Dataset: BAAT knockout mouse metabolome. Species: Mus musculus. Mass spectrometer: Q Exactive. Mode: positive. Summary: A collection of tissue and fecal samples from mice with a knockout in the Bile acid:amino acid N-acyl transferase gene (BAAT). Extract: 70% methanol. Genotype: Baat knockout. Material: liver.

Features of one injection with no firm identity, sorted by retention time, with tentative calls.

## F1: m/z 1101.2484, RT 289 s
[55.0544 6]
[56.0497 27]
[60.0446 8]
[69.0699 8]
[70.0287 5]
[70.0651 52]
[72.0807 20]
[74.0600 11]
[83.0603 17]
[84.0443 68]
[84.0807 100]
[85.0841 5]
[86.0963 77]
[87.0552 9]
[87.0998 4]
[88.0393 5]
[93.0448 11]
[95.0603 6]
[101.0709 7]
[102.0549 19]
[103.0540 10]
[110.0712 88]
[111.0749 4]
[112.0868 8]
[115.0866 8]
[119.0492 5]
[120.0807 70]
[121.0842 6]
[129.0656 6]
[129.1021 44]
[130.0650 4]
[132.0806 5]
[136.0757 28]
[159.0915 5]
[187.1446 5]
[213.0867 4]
By mass alone: 136.0757 C8H10NO+, 129.0656 C5H9N2O2+, 115.0866 C5H11N2O+, 112.0868 C5H10N3+, 110.0712 C5H8N3+, 103.0540 C8H7+, 102.0549 C4H8NO2+, 101.0709 C4H9N2O+, 95.0603 C5H7N2+, 93.0448 C5H5N2+, 88.0393 C3H6NO2+, 87.0552 C3H7N2O+, 86.0963 C5H12N+, 84.0807 C5H10N+, 84.0443 C4H6NO+, 83.0603 C4H7N2+, 74.0600 C3H8NO+, 72.0807 C4H10N+, 70.0651 C4H8N+, 70.0287 C3H4NO+, 69.0699 C5H9+, 60.0446 C2H6NO+, 56.0497 C3H6N+, 55.0544 C4H7+. Possible markers: 136.0757 (tyrosine immonium), 110.0712 (histidine immonium), 86.0963 (leucine or isoleucine immonium). No confident formula. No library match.

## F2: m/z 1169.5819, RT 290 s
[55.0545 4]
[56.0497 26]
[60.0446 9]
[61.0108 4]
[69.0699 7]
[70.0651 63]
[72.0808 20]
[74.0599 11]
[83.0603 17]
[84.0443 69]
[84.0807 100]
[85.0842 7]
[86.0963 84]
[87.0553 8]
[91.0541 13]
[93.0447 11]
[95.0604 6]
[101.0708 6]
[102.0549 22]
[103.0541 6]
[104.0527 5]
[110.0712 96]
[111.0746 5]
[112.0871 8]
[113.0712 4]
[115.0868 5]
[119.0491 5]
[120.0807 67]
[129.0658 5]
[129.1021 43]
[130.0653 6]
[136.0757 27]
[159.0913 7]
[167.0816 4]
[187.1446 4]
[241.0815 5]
By mass alone: 159.0913 C10H11N2+, 136.0757 C8H10NO+, 130.0653 C9H8N+, 129.0658 C5H9N2O2+, 110.0712 C5H8N3+, 103.0541 C8H7+, 102.0549 C4H8NO2+, 101.0708 C4H9N2O+, 95.0604 C5H7N2+, 93.0447 C5H5N2+, 91.0541 C7H7+, 87.0553 C3H7N2O+, 86.0963 C5H12N+, 84.0807 C5H10N+, 84.0443 C4H6NO+, 83.0603 C4H7N2+, 74.0599 C3H8NO+, 72.0808 C4H10N+, 70.0651 C4H8N+, 69.0699 C5H9+, 60.0446 C2H6NO+, 56.0497 C3H6N+. Possible markers: 136.0757 (tyrosine immonium), 110.0712 (histidine immonium), 86.0963 (leucine or isoleucine immonium). No confident formula. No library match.

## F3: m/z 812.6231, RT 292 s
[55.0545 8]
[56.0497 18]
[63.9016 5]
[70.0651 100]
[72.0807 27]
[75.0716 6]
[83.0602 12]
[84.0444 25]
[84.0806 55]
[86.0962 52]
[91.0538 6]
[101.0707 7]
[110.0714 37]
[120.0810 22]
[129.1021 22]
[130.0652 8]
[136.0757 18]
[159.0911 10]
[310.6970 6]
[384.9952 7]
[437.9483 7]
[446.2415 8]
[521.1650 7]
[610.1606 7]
By mass alone: 159.0911 C10H11N2+, 136.0757 C8H10NO+, 130.0652 C9H8N+, 110.0714 C5H8N3+, 101.0707 C4H9N2O+, 91.0538 C7H7+, 86.0962 C5H12N+, 84.0806 C5H10N+, 84.0444 C4H6NO+, 83.0602 C4H7N2+, 72.0807 C4H10N+, 70.0651 C4H8N+, 56.0497 C3H6N+, 55.0545 C4H7+. Possible markers: 136.0757 (tyrosine immonium), 110.0714 (histidine immonium), 86.0962 (leucine or isoleucine immonium). No confident formula. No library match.
